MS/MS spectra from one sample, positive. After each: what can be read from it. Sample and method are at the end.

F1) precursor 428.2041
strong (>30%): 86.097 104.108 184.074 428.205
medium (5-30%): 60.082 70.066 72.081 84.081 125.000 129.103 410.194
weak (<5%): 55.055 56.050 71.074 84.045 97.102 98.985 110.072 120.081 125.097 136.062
Fragment formulas: 184.074 C5H15NO4P+, 125.000 C2H6O4P+, 104.108 C5H14NO+, 86.097 C5H12N+. Probably LPC 9:1;O2, C17H34NO9P, as [M+H]+. Retention 2.3 min.

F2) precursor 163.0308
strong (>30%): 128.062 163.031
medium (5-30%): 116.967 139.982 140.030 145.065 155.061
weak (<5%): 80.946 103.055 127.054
C10H8Cl+; most likely C10H7Cl as [M+H]+. No structure assigned. A better scan would help confirm this. Retention 2.3 min.
Structure candidates for C10H7Cl [M+H]+, most likely first: 1-Chloronaphthalene, Clc1cccc2ccccc12: 0.30 | 2-Chloronaphthalene, Clc1ccc2ccccc2c1: 0.09 | not listed: 0.61

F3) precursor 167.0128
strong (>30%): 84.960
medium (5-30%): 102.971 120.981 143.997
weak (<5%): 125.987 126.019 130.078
Likely inorganic or metal-containing ion. Retention 2.3 min.

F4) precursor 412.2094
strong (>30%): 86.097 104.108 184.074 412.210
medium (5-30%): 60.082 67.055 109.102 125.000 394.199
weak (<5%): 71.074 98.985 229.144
Assigned ions: 184.074 C5H15NO4P+, 104.108 C5H14NO+, 86.097 C5H12N+. A weak lead: LPC 9:1;O, C17H34NO8P, [M+H]+. Retention 2.3 min.

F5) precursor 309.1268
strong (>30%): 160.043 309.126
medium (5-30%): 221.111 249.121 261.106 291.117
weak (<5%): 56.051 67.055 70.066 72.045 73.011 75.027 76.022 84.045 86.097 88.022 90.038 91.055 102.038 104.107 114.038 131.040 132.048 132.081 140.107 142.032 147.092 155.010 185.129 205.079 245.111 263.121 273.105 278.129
Ion formula probably C15H21N2O3S+. Retention 2.3 min.

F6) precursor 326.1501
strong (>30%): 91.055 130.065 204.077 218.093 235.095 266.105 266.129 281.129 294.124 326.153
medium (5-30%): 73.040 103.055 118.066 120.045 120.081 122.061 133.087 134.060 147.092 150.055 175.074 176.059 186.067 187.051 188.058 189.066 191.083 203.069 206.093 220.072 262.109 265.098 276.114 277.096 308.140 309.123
Ion formula probably C18H20N3O3+. A better scan would help confirm this. Retention 2.3 min.

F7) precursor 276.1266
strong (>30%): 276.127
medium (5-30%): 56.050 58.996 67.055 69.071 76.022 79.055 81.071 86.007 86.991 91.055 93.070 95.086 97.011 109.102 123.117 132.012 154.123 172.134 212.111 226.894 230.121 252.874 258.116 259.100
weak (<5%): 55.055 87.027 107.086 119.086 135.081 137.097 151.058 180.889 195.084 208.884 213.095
[M+H]+ of C12H21NO4S; best candidate, uncertain: 2-(7-carboxyheptyl)-1,3-thiazolidine-4-carboxylic acid, O=C(O)CCCCCCCC1NC(C(=O)O)CS1. Likely class: Carboxylic acids and derivatives. Retention 2.3 min.
Structure candidates for C12H21NO4S [M+H]+, most likely first: 2-(7-carboxyheptyl)-1,3-thiazolidine-4-carboxylic acid, O=C(O)CCCCCCCC1NC(C(=O)O)CS1: 0.67 | not listed: 0.33

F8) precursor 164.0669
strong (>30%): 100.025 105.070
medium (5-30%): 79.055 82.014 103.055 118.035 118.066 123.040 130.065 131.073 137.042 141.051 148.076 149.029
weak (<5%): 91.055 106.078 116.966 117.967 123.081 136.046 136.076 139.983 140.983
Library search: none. No confident formula. By mass alone: 105.070 C8H9+, 103.055 C8H7+, 79.055 C6H7+. Retention 2.3 min.

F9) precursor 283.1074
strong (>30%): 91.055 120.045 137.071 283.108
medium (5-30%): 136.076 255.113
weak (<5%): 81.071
Peaks explained: 137.071 C7H9N2O+, 91.055 C7H7+. Ion formula probably C16H15N2O3+. Retention 2.4 min.

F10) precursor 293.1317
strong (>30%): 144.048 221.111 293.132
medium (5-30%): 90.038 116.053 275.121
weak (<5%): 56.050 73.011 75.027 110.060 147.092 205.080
Ion formula probably C15H21N2O2S+. Retention 2.4 min.

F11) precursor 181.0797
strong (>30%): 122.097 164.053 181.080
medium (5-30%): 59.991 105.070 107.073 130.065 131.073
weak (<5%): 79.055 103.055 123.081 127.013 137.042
C9H13N2S+; most likely C9H12N2S as [M+H]+. No structure assigned. Retention 2.4 min.
Structure candidates for C9H12N2S [M+H]+, most likely first: (2,6-dimethylphenyl)thiourea, Cc1cccc(C)c1NC(N)=S: 0.45 | not listed: 0.55

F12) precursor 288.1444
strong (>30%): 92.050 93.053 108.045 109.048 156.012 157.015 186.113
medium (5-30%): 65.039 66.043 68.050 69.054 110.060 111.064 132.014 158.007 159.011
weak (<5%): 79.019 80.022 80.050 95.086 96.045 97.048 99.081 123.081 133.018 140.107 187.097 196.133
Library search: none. No confident formula. By mass alone: 110.060 C6H8NO+, 108.045 C6H6NO+, 92.050 C6H6N+, 68.050 C4H6N+, 65.039 C5H5+. Retention 2.4 min.

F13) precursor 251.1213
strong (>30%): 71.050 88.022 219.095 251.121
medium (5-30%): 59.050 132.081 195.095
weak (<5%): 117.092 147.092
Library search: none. Candidate ion formulas, none certain: C13H19N2OS+ (95% of fragment height). Top candidate: [M+H]+ of C13H18N2OS. By mass alone: 132.081 C9H10N+, 71.050 C4H7O+, 59.050 C3H7O+. Retention 2.4 min.

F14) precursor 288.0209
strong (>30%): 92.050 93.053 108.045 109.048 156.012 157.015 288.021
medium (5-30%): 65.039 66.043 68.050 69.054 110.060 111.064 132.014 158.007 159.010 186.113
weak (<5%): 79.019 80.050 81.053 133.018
Composition C10H11ClN3O3S+; not identified further. Retention 2.4 min.

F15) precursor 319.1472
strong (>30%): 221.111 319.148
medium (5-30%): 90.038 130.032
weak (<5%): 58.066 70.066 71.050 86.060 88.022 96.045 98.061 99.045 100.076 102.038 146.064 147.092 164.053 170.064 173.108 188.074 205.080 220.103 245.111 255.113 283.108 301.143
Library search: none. Candidate ion formulas, none certain: C17H23N2O2S+ (94% of fragment height). By mass alone: 100.076 C5H10NO+, 99.045 C5H7O2+, 98.061 C5H8NO+, 71.050 C4H7O+, 58.066 C3H8N+. Retention 2.4 min.

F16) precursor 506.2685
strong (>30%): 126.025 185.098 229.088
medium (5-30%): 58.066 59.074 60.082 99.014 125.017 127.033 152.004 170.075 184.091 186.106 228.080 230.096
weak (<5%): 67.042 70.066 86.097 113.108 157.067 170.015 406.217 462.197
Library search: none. No confident formula. By mass alone: 60.082 C3H10N+, 58.066 C3H8N+. Retention 2.4 min.

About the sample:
Organism: Mus musculus
Instrument: Q Exactive Plus
This injection: latitude and longitude as deposited: 35.19 N, 97.44 W; extract: methanol-water then dichloromethane-methanol; treatment: influenza A virus infection; material: lung tissue; method: C8 reverse phase, positive polarity, ddMS2, Q Exactive Plus; health: influenza
Dataset: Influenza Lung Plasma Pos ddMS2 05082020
